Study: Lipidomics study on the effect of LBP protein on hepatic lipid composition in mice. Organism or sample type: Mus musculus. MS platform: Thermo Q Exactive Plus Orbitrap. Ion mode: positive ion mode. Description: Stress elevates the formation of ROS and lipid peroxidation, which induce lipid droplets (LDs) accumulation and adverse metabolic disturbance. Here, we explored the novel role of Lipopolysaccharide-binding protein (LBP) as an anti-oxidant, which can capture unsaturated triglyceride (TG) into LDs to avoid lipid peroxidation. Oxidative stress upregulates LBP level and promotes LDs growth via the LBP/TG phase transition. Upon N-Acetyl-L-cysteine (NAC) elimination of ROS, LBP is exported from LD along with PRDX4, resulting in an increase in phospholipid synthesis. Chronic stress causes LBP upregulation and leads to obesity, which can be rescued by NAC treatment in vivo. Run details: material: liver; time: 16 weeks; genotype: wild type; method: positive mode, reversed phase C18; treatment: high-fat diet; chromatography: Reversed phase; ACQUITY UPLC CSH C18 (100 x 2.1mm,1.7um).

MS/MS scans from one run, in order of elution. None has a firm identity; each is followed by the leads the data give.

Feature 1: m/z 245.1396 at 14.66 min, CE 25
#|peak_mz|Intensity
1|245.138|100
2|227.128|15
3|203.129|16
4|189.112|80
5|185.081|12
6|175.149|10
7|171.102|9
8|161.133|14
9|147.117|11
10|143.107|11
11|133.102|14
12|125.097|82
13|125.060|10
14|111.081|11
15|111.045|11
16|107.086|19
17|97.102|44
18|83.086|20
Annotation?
By mass alone: 125.097 C8H13O+, 107.086 C8H11+, 97.102 C7H13+, 83.086 C6H11+. The spectrum may be mixed.

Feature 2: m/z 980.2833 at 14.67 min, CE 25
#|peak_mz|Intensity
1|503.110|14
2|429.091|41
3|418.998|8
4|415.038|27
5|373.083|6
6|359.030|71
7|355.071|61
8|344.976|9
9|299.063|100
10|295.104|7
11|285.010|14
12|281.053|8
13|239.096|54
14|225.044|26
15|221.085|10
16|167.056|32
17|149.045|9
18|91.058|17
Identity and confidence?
Likely siloxane background ion. Confidence 0.95.

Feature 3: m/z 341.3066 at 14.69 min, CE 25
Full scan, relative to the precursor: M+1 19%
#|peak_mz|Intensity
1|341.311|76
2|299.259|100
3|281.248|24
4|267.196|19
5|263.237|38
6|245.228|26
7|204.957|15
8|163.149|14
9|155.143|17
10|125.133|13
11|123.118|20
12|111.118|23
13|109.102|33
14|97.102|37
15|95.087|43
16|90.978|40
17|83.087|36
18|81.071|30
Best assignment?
By mass alone: 125.133 C9H17+, 123.118 C9H15+, 111.118 C8H15+, 109.102 C8H13+, 97.102 C7H13+, 95.087 C7H11+, 83.087 C6H11+, 81.071 C6H9+.

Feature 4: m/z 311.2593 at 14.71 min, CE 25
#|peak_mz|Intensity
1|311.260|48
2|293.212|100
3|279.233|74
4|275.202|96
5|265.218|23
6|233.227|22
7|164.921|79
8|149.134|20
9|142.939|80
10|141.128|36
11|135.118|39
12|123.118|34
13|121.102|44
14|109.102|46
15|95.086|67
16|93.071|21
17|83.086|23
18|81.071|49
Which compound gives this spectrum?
Ion formula probably C19H35O3+. The call may need more than this one scan. Confidence 0.79. The spectrum may be mixed.
Peaks:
  81.071: C6H9+
  83.086: C6H11+
  93.071: C7H9+
  95.086: C7H11+
  109.102: C8H13+
  121.102: C9H13+ (C10H22O3 lost)
  123.118: C9H15+ (C10H20O3 lost)
  135.118: C10H15+ (C9H20O3 lost)
  141.128: C9H17O+ (C10H18O2 lost)
  149.134: C11H17+ (C8H18O3 lost)
  265.218: C17H29O2+ (C2H6O lost)
  311.260: precursor

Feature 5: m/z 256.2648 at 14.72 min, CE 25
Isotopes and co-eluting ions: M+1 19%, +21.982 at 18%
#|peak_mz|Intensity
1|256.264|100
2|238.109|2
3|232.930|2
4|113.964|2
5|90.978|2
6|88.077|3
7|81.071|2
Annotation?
The ion is C16H34NO+.

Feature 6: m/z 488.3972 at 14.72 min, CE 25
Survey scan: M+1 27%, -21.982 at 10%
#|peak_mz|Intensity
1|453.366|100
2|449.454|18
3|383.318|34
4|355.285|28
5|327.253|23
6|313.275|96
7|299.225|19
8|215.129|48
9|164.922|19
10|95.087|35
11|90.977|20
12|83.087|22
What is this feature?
The ion is C27H54NO6+. A better scan would help confirm this.

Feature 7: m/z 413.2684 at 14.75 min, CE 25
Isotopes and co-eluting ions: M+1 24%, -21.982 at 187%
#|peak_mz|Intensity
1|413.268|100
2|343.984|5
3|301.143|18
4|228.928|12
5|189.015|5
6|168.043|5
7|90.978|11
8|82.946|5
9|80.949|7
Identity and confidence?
[M+Na]+ of C24H38O4; a weak lead is Dioctyl Phthalate, CCCCCCCCOC(=O)c1ccccc1C(=O)OCCCCCCCC or something close to it.

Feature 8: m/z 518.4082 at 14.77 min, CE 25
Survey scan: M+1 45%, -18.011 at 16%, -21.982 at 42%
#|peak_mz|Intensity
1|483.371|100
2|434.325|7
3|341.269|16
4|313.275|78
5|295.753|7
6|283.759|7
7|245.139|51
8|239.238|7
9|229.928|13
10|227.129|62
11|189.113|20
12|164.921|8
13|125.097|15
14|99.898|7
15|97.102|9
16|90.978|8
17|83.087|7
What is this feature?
Ion formula probably C28H56NO7+.
Peaks:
  83.087: C6H11+
  97.102: C7H13+
  125.097: C8H13O+
  189.113: C9H17O4+
  227.129: C12H19O4+
  239.238: C16H31O+
  245.139: C12H21O5+
  483.371: C28H51O6+ (H2O + NH3 lost)

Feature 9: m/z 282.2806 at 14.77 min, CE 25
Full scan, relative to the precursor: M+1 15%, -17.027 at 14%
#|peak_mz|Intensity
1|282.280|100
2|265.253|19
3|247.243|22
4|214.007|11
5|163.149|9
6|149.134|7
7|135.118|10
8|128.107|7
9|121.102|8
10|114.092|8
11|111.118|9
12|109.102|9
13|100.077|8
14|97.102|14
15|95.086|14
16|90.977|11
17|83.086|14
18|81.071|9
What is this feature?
The ion is C18H36NO+. Confidence 1.00.
Peaks:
  81.071: C6H9+
  83.086: C6H11+ (C12H25NO lost)
  95.086: C7H11+ (C11H25NO lost)
  97.102: C7H13+ (C11H23NO lost)
  100.077: C5H10NO+ (C13H26 lost)
  109.102: C8H13+ (C10H23NO lost)
  111.118: C8H15+ (C10H21NO lost)
  114.092: C6H12NO+ (C12H24 lost)
  121.102: C9H13+ (C9H23NO lost)
  135.118: C10H15+ (C8H21NO lost)
  149.134: C11H17+ (C7H19NO lost)
  282.280: precursor

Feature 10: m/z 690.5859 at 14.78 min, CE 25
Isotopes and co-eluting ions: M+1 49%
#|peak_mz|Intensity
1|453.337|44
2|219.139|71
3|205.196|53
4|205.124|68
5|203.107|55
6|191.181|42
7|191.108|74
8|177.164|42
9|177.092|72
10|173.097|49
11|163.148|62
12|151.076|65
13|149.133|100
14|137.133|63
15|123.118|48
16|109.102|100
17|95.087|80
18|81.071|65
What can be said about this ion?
Candidate ion formulas, none certain: C46H76NO3+ 0.67. The first would be C46H72O3 as [M+NH4]+. Assuming C46H76NO3+: assigned ions: 219.139 C14H19O2+, 205.196 C15H25+, 205.124 C13H17O2+, 203.107 C13H15O2+, 191.181 C14H23+, 191.108 C12H15O2+, 177.164 C13H21+, 177.092 C11H13O2+, 173.097 C12H13O+, 163.148 C12H19+, 151.076 C9H11O2+, 149.133 C11H17+, 137.133 C10H17+, 123.118 C9H15+, 109.102 C8H13+, 95.087 C7H11+, 81.071 C6H9+.

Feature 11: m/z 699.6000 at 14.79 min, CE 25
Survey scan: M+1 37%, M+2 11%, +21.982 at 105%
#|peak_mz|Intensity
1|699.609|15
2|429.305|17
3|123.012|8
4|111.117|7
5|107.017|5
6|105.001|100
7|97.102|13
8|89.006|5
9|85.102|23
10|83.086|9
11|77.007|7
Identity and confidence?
Ion formula probably C42H83O5S+. Confidence 0.58.
Peaks:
  77.007: C2H5OS+
  83.086: C6H11+
  85.102: C6H13+
  89.006: C3H5OS+
  97.102: C7H13+
  105.001: C3H5O2S+
  107.017: C3H7O2S+
  111.117: C8H15+
  123.012: C3H7O3S+
  699.609: precursor
Chance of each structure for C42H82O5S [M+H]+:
  octadecyl 3-(3-octadecoxy-3-oxopropyl)sulfinylpropanoate, CCCCCCCCCCCCCCCCCCOC(=O)CCS(=O)CCC(=O)OCCCCCCCCCCCCCCCCCC, p=23%
  CC(C)CCCCCCCCCCCCCCCOC(=O)CC[S+]([O-])CCC(=O)OCCCCCCCCCCCCCCCC(C)C (in silico), p=3%
  something else, p=74%

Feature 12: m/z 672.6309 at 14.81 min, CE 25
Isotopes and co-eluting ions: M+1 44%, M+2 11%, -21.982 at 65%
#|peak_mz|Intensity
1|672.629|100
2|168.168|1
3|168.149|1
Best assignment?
The ion is C42H83NNaO3+. Another ion of the same compound would help confirm this.

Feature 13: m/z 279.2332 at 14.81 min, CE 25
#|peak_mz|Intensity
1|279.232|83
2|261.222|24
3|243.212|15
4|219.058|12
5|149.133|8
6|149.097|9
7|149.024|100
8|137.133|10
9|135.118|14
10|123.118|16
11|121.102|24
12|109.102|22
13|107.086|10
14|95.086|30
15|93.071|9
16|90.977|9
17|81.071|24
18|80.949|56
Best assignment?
The ion is C18H31O2+. The spectrum may be mixed.

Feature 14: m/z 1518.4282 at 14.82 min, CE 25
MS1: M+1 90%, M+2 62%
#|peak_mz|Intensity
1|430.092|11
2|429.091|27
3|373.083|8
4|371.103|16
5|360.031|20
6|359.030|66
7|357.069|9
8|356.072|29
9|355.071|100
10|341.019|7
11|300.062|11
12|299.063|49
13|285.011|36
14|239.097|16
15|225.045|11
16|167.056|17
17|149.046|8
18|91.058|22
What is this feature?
Likely siloxane background ion. Confidence 0.95.

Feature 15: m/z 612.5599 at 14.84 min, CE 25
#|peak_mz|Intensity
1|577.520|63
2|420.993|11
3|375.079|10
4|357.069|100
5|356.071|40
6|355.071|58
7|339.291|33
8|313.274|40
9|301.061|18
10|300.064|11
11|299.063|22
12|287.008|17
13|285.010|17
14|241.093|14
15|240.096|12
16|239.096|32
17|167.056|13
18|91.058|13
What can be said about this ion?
The ion is C37H74NO5+. Much of the strong signal is not assigned to this ion. The spectrum may be mixed.
